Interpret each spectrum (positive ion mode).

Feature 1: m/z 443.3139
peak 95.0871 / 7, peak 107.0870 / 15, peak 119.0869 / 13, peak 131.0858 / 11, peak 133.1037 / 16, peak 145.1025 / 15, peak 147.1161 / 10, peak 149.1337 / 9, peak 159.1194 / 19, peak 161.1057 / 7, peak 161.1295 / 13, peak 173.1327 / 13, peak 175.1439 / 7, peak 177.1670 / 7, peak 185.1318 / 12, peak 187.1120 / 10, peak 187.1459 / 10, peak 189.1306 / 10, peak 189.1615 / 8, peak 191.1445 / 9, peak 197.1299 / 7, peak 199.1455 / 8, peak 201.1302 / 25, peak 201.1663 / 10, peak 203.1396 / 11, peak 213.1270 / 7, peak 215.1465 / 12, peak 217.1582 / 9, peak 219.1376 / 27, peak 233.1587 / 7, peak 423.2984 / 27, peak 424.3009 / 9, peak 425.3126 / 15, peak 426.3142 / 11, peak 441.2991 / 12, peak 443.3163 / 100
Best ion formula, uncertain: C28H43O4+. tR 294 s.

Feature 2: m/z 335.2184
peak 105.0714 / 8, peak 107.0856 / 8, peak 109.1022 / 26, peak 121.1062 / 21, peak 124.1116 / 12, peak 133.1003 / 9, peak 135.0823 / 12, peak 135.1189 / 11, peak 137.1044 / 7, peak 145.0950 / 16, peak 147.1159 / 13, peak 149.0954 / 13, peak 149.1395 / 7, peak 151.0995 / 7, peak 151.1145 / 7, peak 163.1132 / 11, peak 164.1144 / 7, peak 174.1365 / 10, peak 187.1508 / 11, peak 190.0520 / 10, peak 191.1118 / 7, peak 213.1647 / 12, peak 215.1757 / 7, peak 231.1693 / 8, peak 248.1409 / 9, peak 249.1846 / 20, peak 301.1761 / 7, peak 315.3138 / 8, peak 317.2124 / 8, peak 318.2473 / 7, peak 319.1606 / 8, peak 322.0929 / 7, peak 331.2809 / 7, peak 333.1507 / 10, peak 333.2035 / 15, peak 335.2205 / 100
Best ion formula, uncertain: C20H31O4+. tR 310 s.

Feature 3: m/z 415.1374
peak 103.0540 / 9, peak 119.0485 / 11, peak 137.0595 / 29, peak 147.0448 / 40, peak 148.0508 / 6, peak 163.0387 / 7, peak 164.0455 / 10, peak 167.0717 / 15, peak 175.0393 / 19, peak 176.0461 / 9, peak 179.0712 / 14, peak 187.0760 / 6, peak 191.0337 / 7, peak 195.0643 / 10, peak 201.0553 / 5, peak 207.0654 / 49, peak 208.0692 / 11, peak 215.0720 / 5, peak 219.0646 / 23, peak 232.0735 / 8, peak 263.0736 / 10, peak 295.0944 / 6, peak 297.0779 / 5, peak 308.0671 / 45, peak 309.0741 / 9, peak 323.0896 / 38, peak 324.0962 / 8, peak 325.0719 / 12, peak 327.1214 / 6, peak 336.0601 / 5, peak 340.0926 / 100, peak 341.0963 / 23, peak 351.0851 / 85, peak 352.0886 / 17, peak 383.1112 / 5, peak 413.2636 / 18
Tentatively COC(=O)C=Cc1ccc(OC(=Cc2ccc(O)c(OC)c2)C(=O)OC)c(OC)c1 or a related isomer (C22H22O8, [M+H]+). tR 312 s.
Peak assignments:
- 103.0540 C8H7+
- 119.0485 C8H7O+
- 137.0595 C8H9O2+
- 147.0448 C9H7O2+
- 163.0387 C9H7O3+
- 167.0717 C9H11O3+
- 175.0393 C10H7O3+
- 179.0712 C10H11O3+
- 187.0760 C12H11O2+
- 191.0337 C10H7O4+
- 195.0643 C10H11O4+
- 201.0553 C12H9O3+
- 207.0654 C11H11O4+
- 215.0720 C13H11O3+
- 219.0646 C12H11O4+
- 263.0736 C10H15O8+
- 295.0944 C18H15O4+
- 297.0779 C17H13O5+
- 309.0741 C18H13O5+
- 323.0896 C19H15O5+ (loss of C3H8O3)
- 325.0719 C18H13O6+ (loss of C4H10O2)
- 327.1214 C19H19O5+ (loss of C3H4O3)
- 351.0851 C20H15O6+ (loss of C2H8O2)
- 383.1112 C21H19O7+ (loss of CH4O)
Ranked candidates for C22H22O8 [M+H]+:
- 38% COC(=O)C=Cc1ccc(OC(=Cc2ccc(O)c(OC)c2)C(=O)OC)c(OC)c1
- 7% COC(=O)C=Cc1ccc(OC(=Cc2ccc(O)cc2OC)C(=O)OC)cc1OC
- 5% COC(=O)C=Cc1cc(OC)c2c(c1)C(C(=O)OC)C(c1ccc(O)c(OC)c1)O2
- 50% something else

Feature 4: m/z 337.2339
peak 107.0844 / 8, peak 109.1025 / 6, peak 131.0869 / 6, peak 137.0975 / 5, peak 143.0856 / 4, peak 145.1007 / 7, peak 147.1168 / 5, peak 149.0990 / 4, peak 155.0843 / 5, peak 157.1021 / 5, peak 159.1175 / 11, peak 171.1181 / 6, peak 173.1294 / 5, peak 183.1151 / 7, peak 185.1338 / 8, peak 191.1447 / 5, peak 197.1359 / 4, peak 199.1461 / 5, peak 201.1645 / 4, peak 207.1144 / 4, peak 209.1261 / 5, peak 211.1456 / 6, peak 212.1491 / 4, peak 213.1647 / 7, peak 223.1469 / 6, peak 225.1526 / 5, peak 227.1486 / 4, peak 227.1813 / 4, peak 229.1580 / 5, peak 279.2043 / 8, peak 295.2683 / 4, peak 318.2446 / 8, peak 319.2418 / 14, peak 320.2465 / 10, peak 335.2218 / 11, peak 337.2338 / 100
Best ion formula, uncertain: C20H33O4+. tR 315 s.

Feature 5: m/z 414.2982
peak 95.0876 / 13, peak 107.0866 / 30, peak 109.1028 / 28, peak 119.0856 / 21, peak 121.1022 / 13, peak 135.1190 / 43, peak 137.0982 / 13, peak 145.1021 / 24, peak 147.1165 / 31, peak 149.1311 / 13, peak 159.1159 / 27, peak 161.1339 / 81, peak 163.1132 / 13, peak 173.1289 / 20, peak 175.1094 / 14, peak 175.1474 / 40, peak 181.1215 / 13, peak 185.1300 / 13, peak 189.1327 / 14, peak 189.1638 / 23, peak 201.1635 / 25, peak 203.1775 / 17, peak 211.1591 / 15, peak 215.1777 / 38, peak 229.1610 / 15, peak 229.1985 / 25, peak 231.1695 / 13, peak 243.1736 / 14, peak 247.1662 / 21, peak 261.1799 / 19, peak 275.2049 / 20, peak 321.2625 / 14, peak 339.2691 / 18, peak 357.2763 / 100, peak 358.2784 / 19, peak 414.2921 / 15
Best ion formula, uncertain: C26H40NO3+. Possibly formed in the source. tR 305 s.
Peak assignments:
- 107.0866 C8H11+
- 109.1028 C8H13+
- 119.0856 C9H11+
- 121.1022 C9H13+
- 145.1021 C11H13+
- 147.1165 C11H15+
- 149.1311 C11H17+
- 159.1159 C12H15+
- 161.1339 C12H17+
- 163.1132 C11H15O+
- 175.1474 C13H19+
- 181.1215 C11H17O2+
- 189.1638 C14H21+
- 201.1635 C15H21+
- 203.1775 C15H23+
- 215.1777 C16H23+
- 229.1610 C16H21O+
- 243.1736 C17H23O+
- 339.2691 C24H35O+ (loss of C2H5NO2)
- 357.2763 C24H37O2+ (loss of C2H3NO)

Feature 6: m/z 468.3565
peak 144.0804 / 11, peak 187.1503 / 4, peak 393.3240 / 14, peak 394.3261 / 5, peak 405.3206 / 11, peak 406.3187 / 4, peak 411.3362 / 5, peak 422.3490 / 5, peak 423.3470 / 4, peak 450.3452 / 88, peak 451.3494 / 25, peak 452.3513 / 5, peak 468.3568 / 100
Mass differences fit H2O to 450.3452, C2H5NO2 to 393.3240. Formula: undetermined. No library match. tR 298 s.

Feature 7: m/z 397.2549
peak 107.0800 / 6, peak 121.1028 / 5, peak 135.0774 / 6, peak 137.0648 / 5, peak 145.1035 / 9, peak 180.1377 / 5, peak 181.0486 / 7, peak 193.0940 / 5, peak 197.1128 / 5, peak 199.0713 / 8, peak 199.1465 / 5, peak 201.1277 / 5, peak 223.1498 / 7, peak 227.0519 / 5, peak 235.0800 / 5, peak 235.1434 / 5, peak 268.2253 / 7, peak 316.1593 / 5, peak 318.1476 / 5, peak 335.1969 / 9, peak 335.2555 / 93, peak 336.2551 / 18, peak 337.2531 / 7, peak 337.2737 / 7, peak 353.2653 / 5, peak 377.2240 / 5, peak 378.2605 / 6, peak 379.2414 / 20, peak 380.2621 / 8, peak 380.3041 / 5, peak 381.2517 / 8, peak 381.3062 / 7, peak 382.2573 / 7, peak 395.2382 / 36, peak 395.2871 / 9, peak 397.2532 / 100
Low-mass fragments fit 107.0800 C3H11N2O2+. Tentative formulas, best first: C18H33N6O4+ (score 0.25, explains 71%). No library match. tR 233 s.

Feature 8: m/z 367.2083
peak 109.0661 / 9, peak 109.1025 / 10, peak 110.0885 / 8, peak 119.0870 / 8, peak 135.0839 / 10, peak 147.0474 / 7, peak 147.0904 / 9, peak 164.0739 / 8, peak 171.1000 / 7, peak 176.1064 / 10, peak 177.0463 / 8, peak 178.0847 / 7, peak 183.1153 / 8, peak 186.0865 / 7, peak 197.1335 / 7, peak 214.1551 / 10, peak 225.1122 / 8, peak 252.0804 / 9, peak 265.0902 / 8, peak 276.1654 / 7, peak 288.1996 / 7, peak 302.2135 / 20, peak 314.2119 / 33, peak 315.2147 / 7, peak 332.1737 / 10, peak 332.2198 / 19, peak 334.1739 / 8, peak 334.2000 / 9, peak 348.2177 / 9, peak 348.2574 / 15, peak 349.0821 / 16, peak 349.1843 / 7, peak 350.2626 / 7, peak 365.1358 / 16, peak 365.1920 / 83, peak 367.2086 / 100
Mass differences fit H2O + NH3 to 332.1737. Low-mass fragments fit 109.1025 C8H13+, 109.0661 C7H9O+. Formula: undetermined. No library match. tR 242 s.

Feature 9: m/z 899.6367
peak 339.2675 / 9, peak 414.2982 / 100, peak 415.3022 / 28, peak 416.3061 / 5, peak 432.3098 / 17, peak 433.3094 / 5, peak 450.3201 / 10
Composition C52H87N2O10+; not identified further. This scan alone may not settle the call. tR 308 s.
Peak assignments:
- 414.2982 C26H40NO3+
- 432.3098 C26H42NO4+
- 450.3201 C26H44NO5+
Ranked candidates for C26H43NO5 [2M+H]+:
- 30% glycodeoxycholic acid, CC(CCC(=O)NCC(=O)O)C1CCC2C3CCC4CC(O)CCC4(C)C3CC(O)C12C
- 26% Glycoursodeoxycholic acid, CC(CCC(=O)NCC(=O)O)C1CCC2C3C(O)CC4CC(O)CCC4(C)C3CCC12C
- 4% Glycohyodeoxycholic acid, CC(CCC(=O)NCC(=O)O)C1CCC2C3CC(O)C4CC(O)CCC4(C)C3CCC12C
- 40% something else

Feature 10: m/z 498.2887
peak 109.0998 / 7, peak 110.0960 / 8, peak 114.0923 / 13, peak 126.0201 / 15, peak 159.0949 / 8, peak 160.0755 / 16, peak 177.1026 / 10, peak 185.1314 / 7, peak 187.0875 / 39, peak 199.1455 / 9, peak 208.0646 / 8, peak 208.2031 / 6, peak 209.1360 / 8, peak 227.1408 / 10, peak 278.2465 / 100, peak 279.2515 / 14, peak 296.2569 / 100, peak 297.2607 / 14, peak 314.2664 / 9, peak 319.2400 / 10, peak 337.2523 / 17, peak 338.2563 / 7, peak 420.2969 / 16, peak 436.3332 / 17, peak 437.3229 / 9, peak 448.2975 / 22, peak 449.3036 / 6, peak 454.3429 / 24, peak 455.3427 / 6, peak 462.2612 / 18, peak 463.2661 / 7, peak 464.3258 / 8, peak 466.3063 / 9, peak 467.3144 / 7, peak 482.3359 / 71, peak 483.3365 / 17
Likely Taurocholic acid, CC(CCC(=O)NCCS(=O)(=O)O)C1CCC2C3C(O)CC4CC(O)CCC4(C)C3CC(O)C12C or a close isomer (C26H45NO7S, [M+H-H2O]+). This scan alone may not settle the call. tR 260 s.
Peak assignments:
- 109.0998 C8H13+
- 110.0960 C7H12N+
- 114.0923 C6H12NO+
- 160.0755 C10H10NO+
- 185.1314 C14H17+
- 208.0646 C7H14NO4S+
- 227.1408 C16H19O+
- 278.2465 C18H32NO+
- 296.2569 C18H34NO2+
- 314.2664 C18H36NO3+
- 319.2400 C24H31+
- 420.2969 C25H42NO2S+ (loss of CH2O4)
Ranked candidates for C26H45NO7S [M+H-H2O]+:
- 39% Taurocholic acid, CC(CCC(=O)NCCS(=O)(=O)O)C1CCC2C3C(O)CC4CC(O)CCC4(C)C3CC(O)C12C
- 5% CC(CCC(=O)NCCS(=O)(=O)O)C1CCC2C3(O)CCC4CC(O)CCC4(C)C3CC(O)C12C
- 56% something else

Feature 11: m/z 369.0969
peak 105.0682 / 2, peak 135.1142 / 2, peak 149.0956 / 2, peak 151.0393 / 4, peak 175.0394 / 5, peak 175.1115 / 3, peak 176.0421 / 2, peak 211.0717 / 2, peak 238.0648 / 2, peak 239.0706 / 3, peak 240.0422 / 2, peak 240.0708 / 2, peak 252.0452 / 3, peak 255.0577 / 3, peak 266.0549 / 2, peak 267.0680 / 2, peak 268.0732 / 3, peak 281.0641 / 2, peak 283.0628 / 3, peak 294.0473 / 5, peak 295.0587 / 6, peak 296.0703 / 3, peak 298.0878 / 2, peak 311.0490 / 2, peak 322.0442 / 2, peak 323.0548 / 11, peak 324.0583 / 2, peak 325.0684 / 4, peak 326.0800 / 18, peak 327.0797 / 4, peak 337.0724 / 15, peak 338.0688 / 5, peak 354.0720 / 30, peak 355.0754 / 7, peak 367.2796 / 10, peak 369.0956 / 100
Mass differences fit CH4O to 337.0724, C2H6O to 323.0548. Formula: undetermined. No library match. tR 310 s.

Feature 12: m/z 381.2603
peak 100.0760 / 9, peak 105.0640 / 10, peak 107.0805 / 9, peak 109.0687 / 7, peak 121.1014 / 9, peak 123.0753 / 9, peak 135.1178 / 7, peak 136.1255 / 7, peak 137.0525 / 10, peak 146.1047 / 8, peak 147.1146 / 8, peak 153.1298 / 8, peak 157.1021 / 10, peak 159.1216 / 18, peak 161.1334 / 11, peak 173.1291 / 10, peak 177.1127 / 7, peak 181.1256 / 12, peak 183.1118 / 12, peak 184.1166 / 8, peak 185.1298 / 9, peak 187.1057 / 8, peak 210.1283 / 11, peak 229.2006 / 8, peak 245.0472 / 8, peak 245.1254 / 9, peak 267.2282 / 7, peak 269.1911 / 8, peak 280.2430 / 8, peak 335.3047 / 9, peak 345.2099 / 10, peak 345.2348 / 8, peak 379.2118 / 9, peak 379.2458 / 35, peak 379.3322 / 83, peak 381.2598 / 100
Best ion formula, uncertain: C20H38NaO5+. This ion alone may not settle the call. tR 343 s.

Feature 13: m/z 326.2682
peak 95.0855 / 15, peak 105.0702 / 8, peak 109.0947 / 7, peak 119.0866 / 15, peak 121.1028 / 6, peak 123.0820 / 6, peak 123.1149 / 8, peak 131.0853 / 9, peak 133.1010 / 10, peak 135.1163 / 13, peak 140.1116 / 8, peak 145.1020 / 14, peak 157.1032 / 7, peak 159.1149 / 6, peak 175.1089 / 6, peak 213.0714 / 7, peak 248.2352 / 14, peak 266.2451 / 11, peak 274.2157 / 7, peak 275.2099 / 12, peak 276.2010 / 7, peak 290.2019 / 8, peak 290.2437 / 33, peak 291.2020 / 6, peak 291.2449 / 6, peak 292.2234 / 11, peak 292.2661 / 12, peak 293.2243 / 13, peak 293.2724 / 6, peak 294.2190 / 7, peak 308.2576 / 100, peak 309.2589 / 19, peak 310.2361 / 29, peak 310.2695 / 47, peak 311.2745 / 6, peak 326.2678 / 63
Mass differences fit H2O to 308.2576. Low-mass fragments fit 123.0820 C8H11O+, 121.1028 C9H13+, 105.0702 C8H9+. Formula: undetermined. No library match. tR 254 s.

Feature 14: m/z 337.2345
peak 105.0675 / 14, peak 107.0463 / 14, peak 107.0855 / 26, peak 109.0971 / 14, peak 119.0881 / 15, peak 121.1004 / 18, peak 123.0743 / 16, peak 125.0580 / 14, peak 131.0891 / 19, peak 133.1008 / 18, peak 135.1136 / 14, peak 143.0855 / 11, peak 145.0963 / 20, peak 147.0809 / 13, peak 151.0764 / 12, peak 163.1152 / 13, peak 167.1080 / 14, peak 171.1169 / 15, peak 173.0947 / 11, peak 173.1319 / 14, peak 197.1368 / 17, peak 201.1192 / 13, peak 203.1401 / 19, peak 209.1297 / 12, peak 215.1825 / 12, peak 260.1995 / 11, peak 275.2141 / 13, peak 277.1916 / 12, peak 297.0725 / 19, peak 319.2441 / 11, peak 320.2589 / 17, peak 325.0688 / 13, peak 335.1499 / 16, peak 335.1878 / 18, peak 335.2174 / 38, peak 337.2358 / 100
Best ion formula, uncertain: C20H33O4+. tR 317 s.

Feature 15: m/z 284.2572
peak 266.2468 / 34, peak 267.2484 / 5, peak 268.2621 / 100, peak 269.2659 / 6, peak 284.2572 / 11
Best ion formula, uncertain: C17H34NO2+. tR 230 s.

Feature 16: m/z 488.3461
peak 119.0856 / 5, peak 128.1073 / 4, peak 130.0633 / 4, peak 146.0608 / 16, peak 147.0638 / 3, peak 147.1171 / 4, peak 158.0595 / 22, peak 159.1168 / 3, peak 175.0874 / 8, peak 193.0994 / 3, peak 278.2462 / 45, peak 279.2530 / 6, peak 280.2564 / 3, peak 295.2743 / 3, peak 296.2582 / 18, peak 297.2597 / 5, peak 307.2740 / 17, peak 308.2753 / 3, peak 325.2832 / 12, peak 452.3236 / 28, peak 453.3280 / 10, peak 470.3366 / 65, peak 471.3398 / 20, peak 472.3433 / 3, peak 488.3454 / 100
Best ion formula, uncertain: C28H46N3O4+. tR 240 s.
Peak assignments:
- 119.0856 C9H11+
- 128.1073 C7H14NO+
- 130.0633 C9H8N+
- 146.0608 C9H8NO+
- 147.1171 C11H15+
- 158.0595 C10H8NO+
- 159.1168 C12H15+
- 175.0874 C10H11N2O+
- 193.0994 C15H13+
- 295.2743 C18H35N2O+
- 296.2582 C18H34NO2+
- 307.2740 C19H35N2O+
- 325.2832 C19H37N2O2+
- 452.3236 C28H42N3O2+ (loss of 2 H2O)
- 470.3366 C28H44N3O3+ (loss of H2O)
- 488.3454 precursor

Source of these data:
Source given for the study: animalia
Acquired on: maXis
Preparation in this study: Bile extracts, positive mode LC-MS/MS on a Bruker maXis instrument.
Method: positive mode LC-MS/MS, maXis
Material: feces
Project: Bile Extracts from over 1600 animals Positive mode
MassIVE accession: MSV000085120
